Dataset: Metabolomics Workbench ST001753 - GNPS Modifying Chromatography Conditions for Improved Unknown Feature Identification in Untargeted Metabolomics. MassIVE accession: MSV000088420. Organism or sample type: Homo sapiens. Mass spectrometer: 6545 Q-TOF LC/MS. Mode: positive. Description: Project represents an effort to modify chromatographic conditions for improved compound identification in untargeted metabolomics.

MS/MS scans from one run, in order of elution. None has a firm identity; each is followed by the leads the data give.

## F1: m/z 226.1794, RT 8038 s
    43.0188 = 0.18 "C2H3O+"
    43.0541 = 0.15 "C3H7+"
    55.0555 = 0.26
    57.0342 = 0.29 "C3H5O+"
    79.0539 = 0.54 "C6H7+"
    81.0702 = 1.00 "C6H9+"
    91.0545 = 0.33 "C7H7+"
    93.0715 = 0.45
    95.0868 = 0.51
    107.0833 = 0.19
    109.0655 = 0.39 "C7H9O+"
    109.0995 = 0.24
    110.0958 = 0.17 "C7H12N+"
    119.0868 = 0.16
    131.0846 = 0.14 "C10H11+ (loss of C3H13NO2)"
    163.1450 = 0.15
    181.0831 = 0.30
    181.1704 = 0.27
Likely formula C13H23NO2 ([M+H]+, ion C13H24NO2+).

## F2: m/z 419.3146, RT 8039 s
    43.0181 = 0.08 "C2H3O+"
    45.0455 = 0.25
    57.0698 = 0.76 "C4H9+"
    58.0730 = 0.10
    59.0600 = 0.04
    71.0856 = 1.00 "C5H11+"
    72.0884 = 0.18
    83.0876 = 0.08
    85.1015 = 0.58 "C6H13+"
    86.1014 = 0.07
    100.1121 = 0.08
    108.0445 = 0.06
    134.1152 = 0.07
    149.0216 = 0.92
    150.0271 = 0.23
    291.1750 = 0.06
    305.0602 = 0.05
    345.1304 = 0.06
[M+H]+ of C26H42O4; a weak lead is Diisononyl phthalate, CC(C)CCCCCCOC(=O)c1ccccc1C(=O)OCCCCCCC(C)C or something close to it. Likely class: Benzene and substituted derivatives. A better scan would help confirm this.
Possible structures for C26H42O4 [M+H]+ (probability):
Diisononyl phthalate, CC(C)CCCCCCOC(=O)c1ccccc1C(=O)OCCCCCCC(C)C (0.65)
Bis(3,5,5-trimethylhexyl) phthalate, CC(CCOC(=O)c1ccccc1C(=O)OCCC(C)CC(C)(C)C)CC(C)(C)C (0.07)
not listed (0.28)

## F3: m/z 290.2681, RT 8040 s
    42.0349 = 0.08 "C2H4N+"
    57.0691 = 0.07 "C4H9+"
    58.0658 = 0.25 "C3H8N+"
    71.0846 = 0.13 "C5H11+"
    74.0602 = 0.20 "C3H8NO+"
    88.0743 = 0.17
    100.1099 = 0.09
    114.0717 = 0.07
    118.0863 = 0.33 "C5H12NO2+"
    122.0838 = 0.08
    131.0866 = 0.08
    189.1603 = 0.07
    206.1350 = 0.07
    216.9805 = 0.10
    219.1727 = 0.08
    242.2466 = 0.74 "C15H32NO+ (loss of CH4O2)"
    254.2244 = 0.08
    290.2666 = 1.00 "C16H36NO3+ (precursor)"
Ion formula probably C16H36NO3+.

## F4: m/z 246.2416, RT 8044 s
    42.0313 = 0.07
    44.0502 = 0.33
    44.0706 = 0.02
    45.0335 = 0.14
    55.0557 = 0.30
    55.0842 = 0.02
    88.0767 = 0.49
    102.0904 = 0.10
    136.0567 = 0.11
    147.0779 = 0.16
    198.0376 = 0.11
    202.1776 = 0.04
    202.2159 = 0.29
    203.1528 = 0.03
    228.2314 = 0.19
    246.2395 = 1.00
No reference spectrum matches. No confident formula. Precursor loses H2O to 228.2314. Small ions: 45.0335 C2H5O+, 44.0502 C2H6N+.

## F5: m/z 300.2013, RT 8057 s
    45.0342 = 0.35 "C2H5O+"
    71.0296 = 0.04
    71.0694 = 0.03
    83.0857 = 0.03
    87.0433 = 0.04 "C4H7O2+"
    89.0593 = 1.00 "C4H9O2+ (piece *CCOCCO)"
    97.0631 = 0.06
    115.0535 = 0.04
    131.9745 = 0.04
    133.0835 = 0.13
    208.0113 = 0.06
    210.1824 = 0.06
    238.1836 = 0.05
    239.1482 = 0.08 "C10H23O6+ (piece *OCCOCCOCCOCCOCCO)"
    272.2855 = 0.04
Likely Hexaethylene glycol, OCCOCCOCCOCCOCCOCCO (C12H26O7, [M+NH4]+).
Possible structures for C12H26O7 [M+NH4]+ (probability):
Hexaethylene glycol, OCCOCCOCCOCCOCCOCCO (0.87)
not listed (0.13)

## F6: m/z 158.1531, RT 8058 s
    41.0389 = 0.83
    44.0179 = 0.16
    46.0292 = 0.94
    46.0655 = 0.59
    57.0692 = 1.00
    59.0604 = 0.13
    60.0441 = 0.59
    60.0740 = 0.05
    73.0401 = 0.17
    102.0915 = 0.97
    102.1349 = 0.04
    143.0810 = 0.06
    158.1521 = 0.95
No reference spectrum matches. Ranked ion formulas (unconfirmed): C9H20NO+, score 0.73. The first would be C9H19NO as [M+H]+. Assuming C9H20NO+: fragment formulas: 102.0915 C5H12NO+, 60.0441 C2H6NO+, 57.0692 C4H9+, 46.0655 C2H8N+, 46.0292 CH4NO+, 41.0389 C3H5+. Precursor loses C4H8 to 102.0915.

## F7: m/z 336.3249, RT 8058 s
    43.0543 = 1.00 "C3H7+"
    45.0343 = 0.51 "C2H5O+"
    67.0544 = 0.72 "C5H7+"
    69.0701 = 0.34 "C5H9+"
    72.0812 = 0.59 "C4H10N+"
    81.0695 = 0.34 "C6H9+"
    83.0857 = 0.52 "C6H11+"
    85.0638 = 0.37 "C5H9O+"
    86.0620 = 0.41
    95.0831 = 0.83
    109.1013 = 0.64 "C8H13+"
    114.0892 = 0.31
    123.0781 = 0.34
    125.0965 = 0.40 "C8H13O+"
    151.0984 = 0.49
    156.1360 = 0.40
    301.2857 = 0.34
    319.3000 = 0.61 "C22H39O+ (loss of NH3)"
A weak lead: FA 22:2 amide, C22H41NO, [M+H]+.

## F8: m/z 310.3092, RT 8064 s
    55.0502 = 0.36
    57.0698 = 1.00 "C4H9+"
    67.0538 = 0.55 "C5H7+"
    81.0715 = 0.57
    83.0842 = 0.43 "C6H11+"
    95.0845 = 0.46 "C7H11+"
    97.1018 = 0.96 "C7H13+"
    100.0772 = 0.27
    101.0603 = 0.35
    105.0691 = 0.44 "C8H9+"
    107.0828 = 0.34
    111.0820 = 0.42
    111.1168 = 0.66 "C8H15+"
    121.0989 = 0.44
    125.0965 = 0.35 "C8H13O+"
    128.1060 = 0.93 "C7H14NO+"
    161.1286 = 0.30
    274.1772 = 0.32
Likely formula C20H39NO ([M+H]+, ion C20H40NO+).

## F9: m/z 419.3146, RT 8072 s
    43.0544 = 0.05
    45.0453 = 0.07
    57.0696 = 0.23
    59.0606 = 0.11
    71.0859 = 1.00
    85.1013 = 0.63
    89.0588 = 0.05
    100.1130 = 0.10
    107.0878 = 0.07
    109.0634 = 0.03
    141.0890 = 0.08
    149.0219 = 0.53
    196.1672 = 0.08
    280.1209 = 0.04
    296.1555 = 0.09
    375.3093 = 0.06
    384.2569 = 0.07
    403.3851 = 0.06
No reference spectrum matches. No confident formula. Small ions: 100.1130 C6H14N+, 85.1013 C6H13+, 71.0859 C5H11+, 59.0606 C2H7N2+, 57.0696 C4H9+, 43.0544 C3H7+.

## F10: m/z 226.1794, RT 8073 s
    43.0175 = 0.29 "C2H3O+"
    69.0703 = 1.00 "C5H9+"
    72.0808 = 0.33 "C4H10N+"
    79.0528 = 0.25
    81.0704 = 0.55 "C6H9+"
    83.0848 = 0.64 "C6H11+"
    95.0851 = 0.37 "C7H11+"
    97.0655 = 0.73 "C6H9O+"
    98.0959 = 0.27 "C6H12N+"
    111.0809 = 0.21 "C7H11O+"
    117.0694 = 0.23 "C9H9+"
    121.1008 = 0.48 "C9H13+"
    123.1162 = 0.43 "C9H15+"
    142.1195 = 0.22
    156.1679 = 0.27
    163.0719 = 0.21
    180.1726 = 0.55
    190.1574 = 0.28 "C13H20N+ (loss of 2 H2O)"
Likely formula C13H23NO2 ([M+H]+, ion C13H24NO2+).
Possible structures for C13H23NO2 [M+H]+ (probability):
O=C1CCCCCCCCCCCNC1=O (in silico) (0.11)
12-cyanododecanoic acid, N#CCCCCCCCCCCCC(=O)O (0.08)
not listed (0.81)

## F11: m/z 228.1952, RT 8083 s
    41.0386 = 0.51 "C3H5+"
    55.0541 = 0.84 "C4H7+"
    57.0701 = 0.10 "C4H9+"
    67.0547 = 0.51 "C5H7+"
    69.0684 = 0.09
    79.0525 = 0.35
    81.0697 = 0.90 "C6H9+"
    83.0868 = 1.00
    93.0670 = 0.41
    95.0848 = 0.97 "C7H11+"
    109.1003 = 0.28 "C8H13+"
    119.0837 = 0.24
    123.1079 = 0.13
    133.1012 = 0.10 "C10H13+ (loss of C3H13NO2)"
    155.8169 = 0.15
    174.0477 = 0.19
    211.1884 = 0.21
    212.0616 = 0.09
Composition C13H26NO2+; not identified further.

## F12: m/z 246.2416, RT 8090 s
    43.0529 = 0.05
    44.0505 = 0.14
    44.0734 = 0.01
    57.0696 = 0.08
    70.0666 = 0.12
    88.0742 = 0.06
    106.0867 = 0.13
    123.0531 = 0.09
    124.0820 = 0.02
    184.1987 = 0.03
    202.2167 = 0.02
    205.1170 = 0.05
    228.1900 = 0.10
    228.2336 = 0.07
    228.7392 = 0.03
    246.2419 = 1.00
Likely formula C14H31NO2 ([M+H]+, ion C14H32NO2+).

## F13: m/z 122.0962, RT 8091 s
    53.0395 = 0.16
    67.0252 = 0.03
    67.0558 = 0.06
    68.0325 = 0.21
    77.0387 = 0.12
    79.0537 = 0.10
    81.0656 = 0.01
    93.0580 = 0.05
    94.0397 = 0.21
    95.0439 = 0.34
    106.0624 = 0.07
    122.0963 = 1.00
Likely formula C8H11N ([M+H]+, ion C8H12N+).

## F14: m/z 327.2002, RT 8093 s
    45.0344 = 0.63 "C2H5O+"
    46.0362 = 0.12
    55.0540 = 0.05 "C4H7+"
    57.0341 = 0.10 "C3H5O+"
    73.0382 = 0.08
    89.0015 = 0.07
    89.0604 = 1.00 "C4H9O2+"
    89.1151 = 0.06
    98.9831 = 0.22
    100.1110 = 0.11
    111.0797 = 0.04 "C7H11O+"
    115.0369 = 0.16
    129.0729 = 0.07
    133.0831 = 0.37
    217.0799 = 0.07
    249.1834 = 0.03
    281.2560 = 0.09
    309.1107 = 0.05
Tentatively heptaethylene glycol, OCCOCCOCCOCCOCCOCCOCCO (C14H30O8, [M+H]+). This ion alone may not settle the call.

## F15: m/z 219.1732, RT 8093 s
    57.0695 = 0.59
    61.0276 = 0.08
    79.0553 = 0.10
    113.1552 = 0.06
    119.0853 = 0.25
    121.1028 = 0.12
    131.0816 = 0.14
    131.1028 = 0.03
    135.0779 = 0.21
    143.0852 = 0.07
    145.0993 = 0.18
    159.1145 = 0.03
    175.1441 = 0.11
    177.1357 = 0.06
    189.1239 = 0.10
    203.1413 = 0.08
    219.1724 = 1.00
Ion formula probably C15H23O+.

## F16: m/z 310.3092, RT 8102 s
    57.0701 = 0.77 "C4H9+"
    69.0328 = 0.36 "C4H5O+"
    81.0708 = 0.26 "C6H9+"
    83.0856 = 0.51 "C6H11+"
    85.1015 = 0.44 "C6H13+"
    95.0860 = 0.53 "C7H11+"
    97.1018 = 0.73 "C7H13+"
    100.0738 = 0.57
    107.0867 = 0.65
    109.1010 = 1.00 "C8H13+"
    111.1162 = 0.57 "C8H15+"
    114.0914 = 0.54 "C6H12NO+"
    135.1171 = 0.27 "C10H15+"
    193.1857 = 0.23
    205.1876 = 0.26
    215.1414 = 0.23
    281.0919 = 0.27
    294.1519 = 0.27
Likely formula C20H39NO ([M+H]+, ion C20H40NO+).

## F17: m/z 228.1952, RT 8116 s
    55.0543 = 0.20 "C4H7+"
    57.0718 = 0.22
    58.0650 = 0.24 "C3H8N+"
    67.0551 = 0.78 "C5H7+"
    72.0814 = 0.19 "C4H10N+"
    81.0699 = 1.00 "C6H9+"
    82.0733 = 0.44
    83.0831 = 0.32
    91.0568 = 0.14
    95.0853 = 1.00 "C7H11+"
    97.1008 = 0.24 "C7H13+"
    108.0356 = 0.23
    123.1137 = 0.20
    137.1217 = 0.19
    151.1104 = 0.13
    171.1072 = 0.16
    175.1422 = 0.24
    193.1597 = 0.14 "C13H21O+ (loss of H2O + NH3)"
Likely formula C13H25NO2 ([M+H]+, ion C13H26NO2+).

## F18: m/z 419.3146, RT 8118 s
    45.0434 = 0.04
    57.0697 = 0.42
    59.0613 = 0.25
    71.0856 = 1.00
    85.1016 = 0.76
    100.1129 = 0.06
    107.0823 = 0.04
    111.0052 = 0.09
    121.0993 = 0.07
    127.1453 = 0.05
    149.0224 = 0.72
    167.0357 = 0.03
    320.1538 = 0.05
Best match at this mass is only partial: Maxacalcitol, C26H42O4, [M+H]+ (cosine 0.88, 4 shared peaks). No confident formula. Small ions: 100.1129 C6H14N+, 85.1016 C6H13+, 71.0856 C5H11+, 59.0613 C2H7N2+, 57.0697 C4H9+.

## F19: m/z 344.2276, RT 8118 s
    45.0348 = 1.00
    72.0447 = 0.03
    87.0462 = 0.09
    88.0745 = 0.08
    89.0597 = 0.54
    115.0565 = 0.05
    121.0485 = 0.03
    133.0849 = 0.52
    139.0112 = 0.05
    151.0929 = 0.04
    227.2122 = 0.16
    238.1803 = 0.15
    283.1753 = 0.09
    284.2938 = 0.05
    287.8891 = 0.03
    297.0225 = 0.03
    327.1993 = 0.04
Composition C14H34NO8+; not identified further. A better scan would help confirm this.

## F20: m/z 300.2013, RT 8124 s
    45.0340 = 0.75 "C2H5O+"
    86.0603 = 0.06
    89.0603 = 1.00 "C4H9O2+ (piece *CCOCCO)"
    95.0845 = 0.07 "C7H11+"
    124.0758 = 0.08
    133.0865 = 0.20 "C6H13O3+ (piece *CCOCCOCCO)"
    141.1284 = 0.03
    177.1128 = 0.04
    179.1158 = 0.05
    193.1582 = 0.05
    198.1250 = 0.04
    210.1815 = 0.17
    219.2094 = 0.03
    238.1801 = 0.13
    270.0241 = 0.04
Likely Hexaethylene glycol, OCCOCCOCCOCCOCCOCCO (C12H26O7, [M+NH4]+).
Possible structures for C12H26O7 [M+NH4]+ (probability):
Hexaethylene glycol, OCCOCCOCCOCCOCCOCCO (0.88)
not listed (0.12)

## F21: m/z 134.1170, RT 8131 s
    45.0340 = 0.20 "C2H5O+ (loss of C4H11NO)"
    58.0662 = 0.03
    64.9270 = 0.43
    66.0343 = 0.10
    72.0430 = 0.04
    79.0538 = 0.05
    86.0959 = 1.00 "C5H12N+ (loss of CH4O2)"
    92.8952 = 0.08
    106.0652 = 0.07
    107.0848 = 0.03
    117.0467 = 0.08
Ion formula probably C6H16NO2+. This spectrum alone may not be enough to confirm it.

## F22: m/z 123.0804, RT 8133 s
    41.0397 = 0.25 "C3H5+ (loss of C5H6O)"
    42.0338 = 0.21
    43.0177 = 0.22 "C2H3O+ (loss of C6H8)"
    43.0542 = 0.11 "C3H7+ (loss of C5H4O)"
    53.0391 = 0.16 "C4H5+ (loss of C4H6O)"
    54.0335 = 0.14
    65.0378 = 0.09 "C5H5+ (loss of C3H6O)"
    67.0539 = 0.59 "C5H7+ (loss of C3H4O)"
    68.0476 = 0.10
    77.0379 = 0.08 "C6H5+ (loss of C2H6O)"
    79.0544 = 0.66 "C6H7+ (loss of C2H4O)"
    80.0476 = 0.13
    80.0585 = 0.08
    81.0694 = 0.25 "C6H9+ (loss of C2H2O)"
    93.0718 = 0.11
    94.0641 = 0.26
    95.0441 = 0.13
    123.0813 = 1.00 "C8H11O+ (precursor)"
Likely formula C8H10O ([M+H]+, ion C8H11O+).
Possible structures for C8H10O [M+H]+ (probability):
2-cyclopent-2-en-1-ylprop-2-enal, C=C(C=O)C1C=CCC1 (0.05)
3-cyclopent-3-en-1-ylprop-2-enal, O=CC=CC1CC=CC1 (0.05)
not listed (0.90)

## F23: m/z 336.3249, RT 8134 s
    55.0546 = 0.78 "C4H7+"
    67.0540 = 0.22 "C5H7+"
    81.0705 = 0.38 "C6H9+"
    83.0863 = 0.29 "C6H11+"
    95.0860 = 1.00 "C7H11+"
    97.0645 = 0.33 "C6H9O+"
    97.1011 = 0.49 "C7H13+"
    101.0618 = 0.35
    109.1001 = 0.22 "C8H13+"
    111.1158 = 0.25 "C8H15+"
    115.0759 = 0.22
    121.0991 = 0.49
    123.1165 = 0.71 "C9H15+"
    133.1002 = 0.42 "C10H13+"
    175.1468 = 0.30 "C13H19+"
    189.1619 = 0.23
    227.1761 = 0.24
    319.2352 = 0.31
Ion formula probably C22H42NO+.

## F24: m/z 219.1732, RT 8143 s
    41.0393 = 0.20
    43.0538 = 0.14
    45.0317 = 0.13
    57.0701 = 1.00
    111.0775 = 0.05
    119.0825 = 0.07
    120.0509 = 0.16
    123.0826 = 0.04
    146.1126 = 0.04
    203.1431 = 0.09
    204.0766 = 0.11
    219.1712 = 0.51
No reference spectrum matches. Ranked ion formulas (unconfirmed): C15H23O+, score 0.58. Assuming C15H23O+: peaks explained: 203.1431 C14H19O+, 57.0701 C4H9+, 43.0538 C3H7+, 41.0393 C3H5+.

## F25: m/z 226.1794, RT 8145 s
    55.0549 = 1.00 "C4H7+"
    57.0688 = 0.15 "C4H9+"
    93.0689 = 0.32 "C7H9+"
    95.0842 = 0.20 "C7H11+"
    97.0628 = 0.16
    97.1008 = 0.29 "C7H13+"
    107.0848 = 0.28 "C8H11+"
    111.0801 = 0.54 "C7H11O+"
    120.0548 = 0.38
    124.1109 = 0.18 "C8H14N+"
    131.0866 = 0.41 "C10H11+ (loss of C3H13NO2)"
    145.1006 = 0.18 "C11H13+ (loss of C2H11NO2)"
    147.1163 = 0.20 "C11H15+ (loss of C2H9NO2)"
    149.1314 = 0.23 "C11H17+ (loss of C2H7NO2)"
    173.1281 = 0.16
    180.1688 = 0.22
    184.0851 = 0.25
    209.1510 = 0.15
Likely formula C13H23NO2 ([M+H]+, ion C13H24NO2+).
Possible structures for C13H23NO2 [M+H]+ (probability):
azacyclotetradecane-2,7-dione, O=C1CCCCCCCNC(=O)CCCC1 (0.07)
12-cyanododecanoic acid, N#CCCCCCCCCCCCC(=O)O (0.04)
not listed (0.89)
